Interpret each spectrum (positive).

dict(spectrum="F1", precursor=758.5687, chargeState="1+", mass=[422.3879,443.3814,478.4150,479.4008,496.3954,497.3851,498.4037,502.3962,503.3864,504.3565,519.3130,520.3781,521.3450,575.5710,576.5634,577.5704,698.5627,699.7361,700.6119,727.6837,728.7902,736.7676], intensity=[3,2,43,11,100,30,5,84,26,5,5,20,8,25,10,3,3,3,7,4,2,3], assignment=["","","","","","","C29H57NO3P+","","C28H56O5P+","","C26H48O8P+","C27H55NO6P+","","","","","","","","","",""])
Best ion formula, uncertain: C42H81NO8P+. Eluted at 13.7 min.

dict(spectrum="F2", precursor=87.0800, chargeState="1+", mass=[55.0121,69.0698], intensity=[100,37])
Composition C5H11O+; not identified further. A better scan would help confirm this. Some main peaks are unassigned, so the spectrum may be mixed. Eluted at 13.7 min.

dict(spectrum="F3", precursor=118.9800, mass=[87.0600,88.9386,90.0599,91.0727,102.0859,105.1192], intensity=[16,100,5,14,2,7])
Reads as inorganic or metal-containing ion. A better scan would help confirm this. Eluted at 13.7 min.

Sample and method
Sample origin: Homo sapiens
Instrument: LTQ Orbitrap Velos (Thermo Scientific)
Study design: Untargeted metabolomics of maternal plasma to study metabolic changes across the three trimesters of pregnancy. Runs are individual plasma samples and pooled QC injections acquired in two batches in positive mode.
Material: maternal plasma
Study: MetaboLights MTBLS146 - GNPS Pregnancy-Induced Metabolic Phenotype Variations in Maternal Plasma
